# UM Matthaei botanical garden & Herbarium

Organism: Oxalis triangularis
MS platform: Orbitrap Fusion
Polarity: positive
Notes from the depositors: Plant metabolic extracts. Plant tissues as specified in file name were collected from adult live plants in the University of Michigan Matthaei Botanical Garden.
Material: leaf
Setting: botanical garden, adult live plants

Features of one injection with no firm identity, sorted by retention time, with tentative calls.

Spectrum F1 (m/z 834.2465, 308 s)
147.044/1000 C9H7O2+, 347.076/144 C17H15O8+
329.065/108 C17H13O7+, 291.085/92
165.055/82 C9H9O3+, 309.097/77 C15H17O7+
371.077/75 C19H15O8+
ID: Ion C38H44NO20+, likely [M+NH4]+ of C38H40O20; structure open.

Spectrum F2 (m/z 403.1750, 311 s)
133.101/1000 C10H13+, 191.143/921 C13H19O+
137.096/533 C9H13O+, 127.039/198 C6H7O3+
109.029/144 C6H5O2+, 107.086/142 C8H11+
213.039/139 C9H9O6+, 149.133/116 C11H17+
173.132/90 C13H17+, 135.081/68 C9H11O+
121.101/44 C9H13+, 163.148/43 C12H19+
ID: Ion C22H27O7+, likely [M+H]+ of C22H26O7; structure open.

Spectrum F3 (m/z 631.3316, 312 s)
631.330/1000 C29H52NaO13+ (precursor), 587.340/396 C28H52NaO11+
545.332/118, 613.317/91
383.277/76 C20H40NaO5+, 365.267/75 C20H38NaO4+
289.053/39 C9H14NaO9+, 569.329/35 C28H50NaO10+
595.304/26, 613.725/23
175.783/23, 349.176/23
473.822/22, 314.988/22
187.857/22, 126.167/21
74.015/20
ID: Ion C29H52NaO13+, likely [M+Na]+ of C29H52O13; structure open.

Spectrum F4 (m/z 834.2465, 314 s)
147.044/1000 C9H7O2+, 347.076/379 C17H15O8+
329.066/308 C17H13O7+, 371.076/182 C19H15O8+
473.111/47, 437.088/46 C23H17O9+
353.067/45 C19H13O7+, 389.089/43 C19H17O9+
ID: Ion C38H44NO20+, likely [M+NH4]+ of C38H40O20; structure open.

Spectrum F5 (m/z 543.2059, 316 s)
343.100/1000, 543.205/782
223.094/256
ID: Candidate ion formulas, none certain: C23H36NaO13+ 0.09.

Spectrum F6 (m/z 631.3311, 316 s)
631.329/1000 C29H52NaO13+ (precursor), 587.340/524 C28H52NaO11+
545.328/125, 383.277/112 C20H40NaO5+
365.266/66 C20H38NaO4+, 613.318/51
569.329/31 C28H50NaO10+
ID: Ion C29H52NaO13+, likely [M+Na]+ of C29H52O13; structure open.

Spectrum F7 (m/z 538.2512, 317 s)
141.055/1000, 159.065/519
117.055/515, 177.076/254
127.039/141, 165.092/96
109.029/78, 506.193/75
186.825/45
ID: Fragments with one fitting formula: 127.039 C6H7O3+, 117.055 C5H9O3+, 109.029 C6H5O2+.

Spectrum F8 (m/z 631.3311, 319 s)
631.330/1000 C29H52NaO13+ (precursor), 587.339/477 C28H52NaO11+
383.277/101 C20H40NaO5+, 545.330/92 C26H50NaO10+
613.318/83 C29H50NaO12+, 365.266/44 C20H38NaO4+
569.330/39 C28H50NaO10+, 527.321/26
587.246/25
ID: Ion C29H52NaO13+, likely [M+Na]+ of C29H52O13; structure open.

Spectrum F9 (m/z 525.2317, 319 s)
525.232/1000 C24H38NaO11+ (precursor), 481.241/376 C23H38NaO9+
261.182/177, 277.178/177 C15H26NaO3+
289.053/137 C9H14NaO9+, 287.037/126 C9H12NaO9+
259.167/50 C15H24NaO2+, 439.229/49
507.218/40, 245.063/26 C8H14NaO7+
243.047/23 C8H12NaO7+, 112.913/18
81.071/17 C6H9+, 270.066/17
68.050/16, 269.898/16
256.196/16
ID: Ion C24H38NaO11+, likely [M+Na]+ of C24H38O11; structure open.

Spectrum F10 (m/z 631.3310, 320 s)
631.330/1000 C29H52NaO13+ (precursor), 587.340/504 C28H52NaO11+
545.329/106 C26H50NaO10+, 383.277/88 C20H40NaO5+
613.321/65 C29H50NaO12+, 569.329/46 C28H50NaO10+
ID: Ion C29H52NaO13+, likely [M+Na]+ of C29H52O13; structure open.

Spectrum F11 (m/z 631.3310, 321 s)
631.330/1000 C29H52NaO13+ (precursor), 587.340/529 C28H52NaO11+
545.329/102 C26H50NaO10+, 613.320/75 C29H50NaO12+
383.277/59 C20H40NaO5+, 569.330/57 C28H50NaO10+
ID: Ion C29H52NaO13+, likely [M+Na]+ of C29H52O13; structure open.

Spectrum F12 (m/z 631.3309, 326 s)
631.329/1000 C29H52NaO13+ (precursor), 587.340/509 C28H52NaO11+
545.328/118, 613.320/76 C29H50NaO12+
383.276/68 C20H40NaO5+, 569.328/51
ID: Ion C29H52NaO13+, likely [M+Na]+ of C29H52O13; structure open.

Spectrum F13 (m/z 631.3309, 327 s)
631.329/1000 C29H52NaO13+ (precursor), 587.339/495 C28H52NaO11+
545.329/104 C26H50NaO10+, 383.277/65 C20H40NaO5+
569.332/58 C28H50NaO10+, 613.321/51 C29H50NaO12+
365.267/27 C20H38NaO4+, 417.138/21 C16H26NaO11+
ID: Ion C29H52NaO13+, likely [M+Na]+ of C29H52O13; structure open.

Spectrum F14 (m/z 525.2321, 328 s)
525.232/1000 C24H38NaO11+ (precursor), 481.241/482 C23H38NaO9+
439.228/129, 277.178/64 C15H26NaO3+
274.730/46, 95.027/42
204.194/40, 82.034/39
99.999/38
ID: Ion C24H38NaO11+, likely [M+Na]+ of C24H38O11; structure open. This scan alone may not settle the call.

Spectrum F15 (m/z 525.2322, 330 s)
525.230/1000 C24H38NaO11+ (precursor), 481.241/344 C23H38NaO9+
493.164/80, 507.219/69
289.054/43 C9H14NaO9+, 439.231/39 C21H36NaO8+
461.134/39, 401.027/38
224.099/37, 463.231/36 C23H36NaO8+
418.813/35, 159.085/32
102.935/31, 59.930/28
ID: Ion C24H38NaO11+, likely [M+Na]+ of C24H38O11; structure open. This scan alone may not settle the call.
